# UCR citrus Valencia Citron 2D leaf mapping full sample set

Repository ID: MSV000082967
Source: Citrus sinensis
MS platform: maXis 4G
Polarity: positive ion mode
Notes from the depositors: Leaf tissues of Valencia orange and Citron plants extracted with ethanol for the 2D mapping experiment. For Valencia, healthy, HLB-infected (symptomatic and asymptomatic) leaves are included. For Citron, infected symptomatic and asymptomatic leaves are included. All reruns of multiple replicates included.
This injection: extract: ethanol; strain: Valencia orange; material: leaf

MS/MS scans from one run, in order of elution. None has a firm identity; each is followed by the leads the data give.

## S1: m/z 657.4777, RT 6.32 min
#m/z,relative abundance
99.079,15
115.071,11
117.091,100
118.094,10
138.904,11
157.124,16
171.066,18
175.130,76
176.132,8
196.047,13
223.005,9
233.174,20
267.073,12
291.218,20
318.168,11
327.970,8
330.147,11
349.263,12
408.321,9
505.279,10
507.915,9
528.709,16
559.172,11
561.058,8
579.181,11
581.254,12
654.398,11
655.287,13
Likely PPG (11), CC(O)COC(C)COC(C)COC(C)COC(C)COC(C)COC(C)COC(C)COC(C)COC(C)COC(C)CO (C33H68O12, [M+H]+). Much of the strong signal is not assigned to this ion.

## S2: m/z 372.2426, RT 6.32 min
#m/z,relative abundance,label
97.025,3,
105.067,2,
172.069,3,
195.136,2,
215.085,2,C17H11+ (loss of C8H19N3)
236.124,2,
249.126,5,
251.152,3,C17H19N2+ (loss of C8H11N)
268.107,2,
291.191,2,
315.036,2,
340.172,4,
342.189,2,
356.210,30,C24H26N3+ (loss of CH4)
357.209,13,
358.220,3,
360.174,4,
370.296,2,
372.243,100,precursor
Composition C25H30N3+; not identified further. A better scan would help confirm this. Confidence 0.97.

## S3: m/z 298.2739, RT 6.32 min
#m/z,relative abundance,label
79.055,5,C6H7+
82.065,4,C5H8N+
91.050,5,
113.084,5,
122.092,5,
124.993,6,
140.105,5,C8H14NO+ (loss of C10H22O)
147.120,4,
161.130,4,
179.182,6,
195.099,6,
240.242,4,
244.137,6,
250.249,13,
262.250,4,C18H32N+ (loss of 2 H2O)
280.263,100,C18H34NO+ (loss of H2O)
281.269,20,
282.268,4,
Likely formula C18H35NO2 ([M+H]+, ion C18H36NO2+). A better scan would help confirm this. Confidence 0.76.

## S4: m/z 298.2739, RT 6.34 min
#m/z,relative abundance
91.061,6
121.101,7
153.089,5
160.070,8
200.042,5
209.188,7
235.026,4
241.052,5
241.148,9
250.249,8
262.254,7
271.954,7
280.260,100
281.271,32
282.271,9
Composition C18H36NO2+; not identified further. A better scan would help confirm this.

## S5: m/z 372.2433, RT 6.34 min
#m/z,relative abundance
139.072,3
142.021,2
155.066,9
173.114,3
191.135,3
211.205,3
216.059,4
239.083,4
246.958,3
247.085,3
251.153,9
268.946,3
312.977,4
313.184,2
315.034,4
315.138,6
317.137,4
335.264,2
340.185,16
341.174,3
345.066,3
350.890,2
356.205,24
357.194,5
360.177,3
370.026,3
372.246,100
Best ion formula, uncertain: C25H30N3+.

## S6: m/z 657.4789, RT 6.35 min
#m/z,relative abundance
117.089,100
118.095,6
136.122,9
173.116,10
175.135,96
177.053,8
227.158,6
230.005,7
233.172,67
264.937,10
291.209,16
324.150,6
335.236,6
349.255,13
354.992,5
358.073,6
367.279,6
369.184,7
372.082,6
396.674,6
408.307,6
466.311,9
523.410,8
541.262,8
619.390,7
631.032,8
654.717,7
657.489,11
Best ion formula, uncertain: C33H69O12+. Much of the strong signal is not assigned to this ion.

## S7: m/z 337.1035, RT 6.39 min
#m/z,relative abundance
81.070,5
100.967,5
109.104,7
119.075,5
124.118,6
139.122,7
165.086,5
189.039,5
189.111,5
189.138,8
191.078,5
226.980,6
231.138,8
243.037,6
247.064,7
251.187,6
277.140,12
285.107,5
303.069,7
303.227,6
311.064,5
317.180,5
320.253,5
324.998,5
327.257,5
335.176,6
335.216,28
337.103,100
Best ion formula, uncertain: C18H18NaO5+. The call may need more than this one scan.

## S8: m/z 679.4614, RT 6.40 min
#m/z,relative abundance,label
93.074,4,
95.080,3,
107.088,4,
109.100,5,C8H13+
119.079,3,
127.038,4,C6H7O3+
149.128,3,
153.132,4,
161.129,3,
163.056,7,
163.146,3,
177.052,4,
220.106,4,
233.061,3,
243.210,9,C18H27+
261.218,18,
270.144,4,
307.049,3,
312.133,4,
353.267,12,
354.272,4,
390.267,3,
599.254,4,
638.096,4,
656.199,3,
658.563,3,
676.348,3,
679.456,100,precursor
[M+Na]+ of C33H68O12; best candidate, uncertain: PPG (11), CC(O)COC(C)COC(C)COC(C)COC(C)COC(C)COC(C)COC(C)COC(C)COC(C)COC(C)CO. Another ion of the same compound would help confirm this. Confidence 0.70.

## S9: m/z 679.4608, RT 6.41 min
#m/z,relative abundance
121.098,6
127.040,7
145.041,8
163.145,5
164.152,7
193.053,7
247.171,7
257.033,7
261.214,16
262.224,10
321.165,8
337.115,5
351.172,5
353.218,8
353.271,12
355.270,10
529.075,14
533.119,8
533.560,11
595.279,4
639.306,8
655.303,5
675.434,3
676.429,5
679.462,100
Best ion formula, uncertain: C33H68NaO12+. Another ion of the same compound would help confirm this.

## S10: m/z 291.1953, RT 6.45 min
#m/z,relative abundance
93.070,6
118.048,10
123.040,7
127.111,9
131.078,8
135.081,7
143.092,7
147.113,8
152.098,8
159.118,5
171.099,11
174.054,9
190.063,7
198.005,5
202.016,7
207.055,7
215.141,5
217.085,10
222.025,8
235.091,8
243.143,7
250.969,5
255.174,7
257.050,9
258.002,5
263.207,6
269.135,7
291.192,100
Best ion formula, uncertain: C18H27O3+.

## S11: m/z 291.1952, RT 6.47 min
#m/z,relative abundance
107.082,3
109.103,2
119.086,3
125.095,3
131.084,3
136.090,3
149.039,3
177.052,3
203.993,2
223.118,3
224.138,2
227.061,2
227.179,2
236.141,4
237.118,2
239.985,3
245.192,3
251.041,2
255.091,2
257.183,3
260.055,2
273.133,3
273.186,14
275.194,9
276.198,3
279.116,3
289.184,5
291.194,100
Composition C18H27O3+; not identified further.

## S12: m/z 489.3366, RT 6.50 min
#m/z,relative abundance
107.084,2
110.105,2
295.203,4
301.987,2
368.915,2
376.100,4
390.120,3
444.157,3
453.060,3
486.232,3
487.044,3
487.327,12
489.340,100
Best ion formula, uncertain: C24H50NaO8+. Another ion of the same compound would help confirm this.

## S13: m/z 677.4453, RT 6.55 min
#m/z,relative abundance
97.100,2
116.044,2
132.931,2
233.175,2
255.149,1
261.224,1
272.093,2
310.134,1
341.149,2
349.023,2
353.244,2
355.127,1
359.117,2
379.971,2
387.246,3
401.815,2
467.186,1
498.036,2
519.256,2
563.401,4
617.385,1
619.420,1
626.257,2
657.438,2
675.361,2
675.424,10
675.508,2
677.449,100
Neutral losses: HF to 657.438. Fragments with one fitting formula: 97.100 C7H13+.

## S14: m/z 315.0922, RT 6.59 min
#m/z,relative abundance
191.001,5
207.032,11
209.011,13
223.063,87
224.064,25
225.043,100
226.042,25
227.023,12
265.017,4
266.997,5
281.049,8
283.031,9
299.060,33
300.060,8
Reads as siloxane background ion. Confidence 0.95.

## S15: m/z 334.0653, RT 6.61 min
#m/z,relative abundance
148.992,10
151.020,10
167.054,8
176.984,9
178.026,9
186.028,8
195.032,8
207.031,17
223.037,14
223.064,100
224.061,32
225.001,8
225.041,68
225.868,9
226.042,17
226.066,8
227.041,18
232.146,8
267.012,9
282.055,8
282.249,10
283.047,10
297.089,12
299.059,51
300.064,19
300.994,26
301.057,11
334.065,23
Reads as siloxane background ion. A better scan would help confirm this. Confidence 0.93.
